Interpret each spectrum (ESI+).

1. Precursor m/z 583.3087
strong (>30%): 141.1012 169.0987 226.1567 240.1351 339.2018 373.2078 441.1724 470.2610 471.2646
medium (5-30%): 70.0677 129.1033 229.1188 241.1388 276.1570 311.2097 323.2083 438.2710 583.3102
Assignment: Small ions: 129.1033 C6H13N2O+. Formula: undetermined. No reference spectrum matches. It comes off at 3.2 min.

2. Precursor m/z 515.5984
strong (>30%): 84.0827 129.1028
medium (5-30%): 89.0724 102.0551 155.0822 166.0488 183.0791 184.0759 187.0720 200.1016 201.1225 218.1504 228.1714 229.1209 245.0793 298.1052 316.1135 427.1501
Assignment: Small ions: 102.0551 C4H8NO2+, 89.0724 C3H9N2O+. Formula: undetermined. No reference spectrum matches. It comes off at 3.3 min.

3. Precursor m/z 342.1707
strong (>30%): 265.0843 282.0900 [C17H14O4+•] 297.1129 [C18H17O4+ (loss of C2H7N)] 342.1706 [C20H24NO4+ (precursor)]
medium (5-30%): 191.0863 [C15H11+] 207.0814 [C15H11O+] 209.0959 219.0836 222.0701 [C15H10O2+•] 233.0602 237.0910 [C16H13O2+] 238.0968 247.0766 [C17H11O2+ (loss of C3H13NO2)] 266.0931 267.1035 [C17H15O3+ (loss of C3H9NO)] 284.1015 298.1184 299.1249
Assignment: Tentative composition C20H24NO4+. This scan alone may not settle the call. It comes off at 3.4 min.
Possible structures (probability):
- Magnoflorine, COc1cc2c3c(c1[O-])-c1c(ccc(OC)c1O)CC3[N+](C)(C)CC2 as [M+H]+: 12%
- COc1cc2c(cc1O)CC1c3c(cc(O)c(OC)c3-2)CC[N+]1(C)C as [M]+: 3%
- none of these: 85%

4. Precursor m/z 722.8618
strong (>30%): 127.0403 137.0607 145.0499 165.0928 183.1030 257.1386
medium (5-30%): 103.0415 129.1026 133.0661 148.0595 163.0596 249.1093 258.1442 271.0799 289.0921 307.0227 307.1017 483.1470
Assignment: Small ions: 165.0928 C10H13O2+, 127.0403 C6H7O3+. Formula: undetermined. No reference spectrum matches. It comes off at 3.4 min.

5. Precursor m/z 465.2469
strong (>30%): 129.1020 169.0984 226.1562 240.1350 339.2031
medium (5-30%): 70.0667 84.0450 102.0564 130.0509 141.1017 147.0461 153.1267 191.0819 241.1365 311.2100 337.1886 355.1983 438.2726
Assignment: Small ions: 130.0509 C5H8NO3+, 102.0564 C4H8NO2+, 84.0450 C4H6NO+. Formula: undetermined. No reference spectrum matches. It comes off at 3.4 min.

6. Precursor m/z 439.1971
strong (>30%): 191.1443 [C13H19O+]
medium (5-30%): 107.0864 [C8H11+] 111.0821 121.1016 [C9H13+] 127.0399 [C6H7O3+] 131.0871 [C10H11+] 133.1023 [C10H13+] 135.0797 136.0631 149.0946 149.1311 163.1501 173.1329 [C13H17+] 192.1455
weak (<5%): 105.0728 109.0305 121.0641 123.0806 [C8H11O+]
Assignment: Tentative composition C22H31O9+. It comes off at 3.4 min.

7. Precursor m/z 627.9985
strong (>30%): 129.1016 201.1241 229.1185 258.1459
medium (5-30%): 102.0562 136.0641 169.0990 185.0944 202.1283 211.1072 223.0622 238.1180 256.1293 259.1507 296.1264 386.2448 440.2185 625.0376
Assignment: Small ions: 102.0562 C4H8NO2+. Formula: undetermined. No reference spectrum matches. It comes off at 3.5 min.

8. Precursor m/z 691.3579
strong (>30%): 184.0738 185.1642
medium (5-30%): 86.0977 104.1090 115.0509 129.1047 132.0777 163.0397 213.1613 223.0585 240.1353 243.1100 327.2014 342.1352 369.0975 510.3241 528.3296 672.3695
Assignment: Small ions: 115.0509 C4H7N2O2+, 86.0977 C5H12N+. Formula: undetermined. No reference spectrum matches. It comes off at 3.5 min.

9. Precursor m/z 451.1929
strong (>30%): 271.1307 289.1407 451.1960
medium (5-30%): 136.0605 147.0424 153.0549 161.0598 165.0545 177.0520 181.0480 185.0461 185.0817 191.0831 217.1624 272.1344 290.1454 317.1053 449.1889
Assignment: Precursor loses C6H10O5 to 289.1407, C6H12O6 to 271.1307. Formula: undetermined. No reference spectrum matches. It comes off at 3.6 min.

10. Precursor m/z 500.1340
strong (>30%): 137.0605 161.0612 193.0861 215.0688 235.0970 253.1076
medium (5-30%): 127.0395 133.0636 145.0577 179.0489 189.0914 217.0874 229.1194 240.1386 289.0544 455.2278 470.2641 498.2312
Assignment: Formula: undetermined. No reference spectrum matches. It comes off at 3.6 min.

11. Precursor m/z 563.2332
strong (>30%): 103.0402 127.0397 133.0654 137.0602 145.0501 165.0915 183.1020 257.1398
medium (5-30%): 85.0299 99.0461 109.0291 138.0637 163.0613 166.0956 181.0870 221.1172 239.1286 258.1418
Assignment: Small ions: 109.0291 C6H5O2+, 103.0402 C4H7O3+. Formula: undetermined. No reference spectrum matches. It comes off at 3.6 min.

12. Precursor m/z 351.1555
strong (>30%): 145.0299 [C9H5O2+] 177.0552 [C10H9O3+]
medium (5-30%): 117.0344 [C8H5O+] 146.0310 149.0602 [C9H9O2+] 178.0578 190.1245 [C12H16NO+] 250.1419 290.1764
weak (<5%): 135.1170 172.1138
Assignment: Tentative composition C17H23N2O6+. It comes off at 3.6 min.
Possible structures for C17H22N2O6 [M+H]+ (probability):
- COc1cc(C=CC(=O)OCC(=O)NCC(=O)NC(C)C)ccc1O: 20%
- CCNC(=O)C(C)NC(=O)COC(=O)C=Cc1ccc(O)c(OC)c1: 5%
- COc1cc(C=CC(=O)OCC(=O)NC(=O)NCC(C)C)ccc1O: 3%
- none of these: 72%

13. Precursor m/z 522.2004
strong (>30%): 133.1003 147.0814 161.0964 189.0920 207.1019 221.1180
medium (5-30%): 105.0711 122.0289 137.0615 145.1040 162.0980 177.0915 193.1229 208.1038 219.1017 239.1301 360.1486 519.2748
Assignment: Precursor loses C6H10O5 to 360.1486. Small ions: 105.0711 C8H9+. Formula: undetermined. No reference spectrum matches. It comes off at 3.7 min.

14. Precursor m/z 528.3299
strong (>30%): 184.0740 [C5H15NO4P+]
medium (5-30%): 104.1079 [C5H14NO+] 125.0012 [C2H6O4P+] 149.0967 [C10H13O+] 185.0771 207.1401 [C13H19O2+] 528.3300 [C24H51NO9P+ (precursor)]
weak (<5%): 86.0977 127.0391 [C6H7O3+] 145.0495
Assignment: Tentatively the lipid LPC 16:0;O2 (C24H50NO9P, [M+H]+). It comes off at 3.7 min.

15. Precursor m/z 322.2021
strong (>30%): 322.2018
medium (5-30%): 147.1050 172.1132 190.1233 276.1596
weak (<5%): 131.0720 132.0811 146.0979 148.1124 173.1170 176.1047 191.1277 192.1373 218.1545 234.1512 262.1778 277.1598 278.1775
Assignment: Precursor loses C2H6O to 276.1596. Ranked ion formulas (unconfirmed): C18H28NO4+, score 0.79. Under C18H28NO4+: fragment formulas: 278.1775 C16H24NO3+, 276.1596 C16H22NO3+, 234.1512 C14H20NO2+, 218.1545 C14H20NO+, 190.1233 C12H16NO+, 172.1132 C12H14N+, 148.1124 C10H14N+, 146.0979 C10H12N+, 132.0811 C9H10N+, 131.0720 C6H11O3+. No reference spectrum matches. It comes off at 3.8 min.

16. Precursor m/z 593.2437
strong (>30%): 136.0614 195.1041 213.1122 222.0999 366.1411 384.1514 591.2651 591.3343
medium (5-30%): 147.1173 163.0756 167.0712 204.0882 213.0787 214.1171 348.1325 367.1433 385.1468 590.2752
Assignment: Small ions: 147.1173 C11H15+. Formula: undetermined. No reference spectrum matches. It comes off at 3.8 min.

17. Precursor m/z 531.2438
strong (>30%): 127.0398 [C6H7O3+] 145.0504 [C6H9O4+] 149.0965 [C10H13O+] 189.1283 [C13H17O+] 207.1387 [C13H19O2+]
medium (5-30%): 85.0306 95.0872 99.0457 103.0401 [C4H7O3+] 123.0818 [C8H11O+] 147.1170 [C11H15+] 150.0997 161.1328 [C12H17+] 163.0603 [C6H11O5+] 165.1278 [C11H17O+] 184.0741 [C9H12O4+•] 190.1320 208.1419
Assignment: Ion C25H39O12+, likely [M+H]+ of C25H38O12; structure open. It comes off at 3.8 min.

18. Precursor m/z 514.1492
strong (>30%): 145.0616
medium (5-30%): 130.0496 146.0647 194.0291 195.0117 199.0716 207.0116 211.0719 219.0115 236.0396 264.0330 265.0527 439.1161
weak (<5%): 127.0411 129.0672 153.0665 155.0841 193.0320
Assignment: Precursor loses C2H5NO2 to 439.1161. Small ions: 145.0616 C5H9N2O3+. Formula: undetermined. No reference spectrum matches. It comes off at 3.9 min.

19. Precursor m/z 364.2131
strong (>30%): 172.1131 [C12H14N+] 364.2125 [C20H30NO5+ (precursor)]
medium (5-30%): 190.1240 [C12H16NO+] 218.1541 [C14H20NO+] 278.1768 [C16H24NO3+ (loss of C4H6O2)] 318.1684
weak (<5%): 87.0454 [C4H7O2+] 107.0863 [C8H11+] 147.1033 [C7H15O3+] 161.1232 173.1146 174.1305 191.1239 232.1351 [C14H18NO2+] 234.1489 [C14H20NO2+] 236.1603 267.1387 [C18H19O2+ (loss of C2H11NO3)] 306.2410
Assignment: Ion C20H30NO5+, likely [M+H]+ of C20H29NO5; structure open. This scan alone may not settle the call. It comes off at 4.0 min.
Possible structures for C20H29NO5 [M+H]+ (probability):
- C=C1CCC(O)C2(C)CCC3C(CN4CCCC4C(=O)O)C(=O)OC3C12: 11%
- CC1=C2C3OC(=O)C(CN4CCCC4C(=O)O)C3(O)CCC2(C)CCC1: 4%
- CC1=CC(O)C2C(CC(C)=CCC1)OC(=O)C2CN1CCCC1C(=O)O (in silico): 4%
- none of these: 81%

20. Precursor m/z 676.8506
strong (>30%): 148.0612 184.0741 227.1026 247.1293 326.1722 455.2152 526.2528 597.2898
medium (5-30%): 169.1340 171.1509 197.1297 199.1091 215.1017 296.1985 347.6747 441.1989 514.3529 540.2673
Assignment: Small ions: 171.1509 C9H19N2O+. Formula: undetermined. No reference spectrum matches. It comes off at 4.1 min.

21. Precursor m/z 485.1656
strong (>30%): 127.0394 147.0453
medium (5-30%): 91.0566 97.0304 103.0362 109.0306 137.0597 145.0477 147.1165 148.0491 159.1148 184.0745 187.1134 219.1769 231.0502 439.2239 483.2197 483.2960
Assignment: Formula: undetermined. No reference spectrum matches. It comes off at 4.2 min.

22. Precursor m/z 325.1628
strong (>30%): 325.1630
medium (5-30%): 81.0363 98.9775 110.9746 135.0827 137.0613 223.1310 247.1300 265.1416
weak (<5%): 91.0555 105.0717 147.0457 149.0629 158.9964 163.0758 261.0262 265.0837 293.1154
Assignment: Tentative composition C15H26NaO6+. The call may need more than this one scan. It comes off at 4.2 min.

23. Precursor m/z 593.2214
strong (>30%): 177.0550 [C10H9O3+] 287.1259 [C15H20NaO4+] 329.0842 593.2209 [C27H38NaO13+ (precursor)]
medium (5-30%): 145.0310 288.1280 330.0882 590.2296
weak (<5%): 178.0579 185.0401 321.0932 331.0873 339.1070 591.2300
Assignment: Ion C27H38NaO13+, likely [M+Na]+ of C27H38O13; structure open. This ion alone may not settle the call. It comes off at 4.2 min.

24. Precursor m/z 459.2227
strong (>30%): 109.1024 [C8H13+] 135.1178 [C10H15+] 175.1495 [C13H19+] 193.1598 [C13H21O+] 211.1707 [C13H23O2+]
medium (5-30%): 95.0871 [C7H11+] 110.1056 119.0865 [C9H11+] 121.1027 [C9H13+] 123.0812 [C8H11O+] 133.1031 136.1201 137.0961 [C9H13O+] 149.1341 [C11H17+] 151.1122 [C10H15O+] 151.1493 [C11H19+] 194.1632 212.1745
Assignment: Tentatively CC1=CC(=O)CC(C)(C)C1CCC(C)OC1OC(COC(=O)CC(=O)O)C(O)C(O)C1O or a related isomer (C22H34O10, [M+H]+). Class: Fatty Acyls. It comes off at 4.3 min.
Possible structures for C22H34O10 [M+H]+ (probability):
- CC1=CC(=O)CC(C)(C)C1CCC(C)OC1OC(COC(=O)CC(=O)O)C(O)C(O)C1O: 67%
- none of these: 33%

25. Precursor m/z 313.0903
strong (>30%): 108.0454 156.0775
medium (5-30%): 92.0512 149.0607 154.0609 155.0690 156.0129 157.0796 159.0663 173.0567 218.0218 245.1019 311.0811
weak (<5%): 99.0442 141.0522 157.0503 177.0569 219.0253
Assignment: Small ions: 173.0567 C6H9N2O4+, 156.0775 C6H10N3O2+, 108.0454 C6H6NO+. Ranked ion formulas (unconfirmed): C10H13N6O6+, score 0.18. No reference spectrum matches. It comes off at 4.4 min.

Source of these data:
Source given for the study: food metagenome
MS platform: maXis
Preparation in this study: Ethanol extraction of food and beverage samples; C18 reversed-phase UHPLC; Bruker maXis Impact Q-TOF; positive polarity LC-MS/MS with ramped collision energies.
This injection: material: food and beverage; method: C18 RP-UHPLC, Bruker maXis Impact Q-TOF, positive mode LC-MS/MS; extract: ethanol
Title: Global Foodomics dataset 3500
Accession: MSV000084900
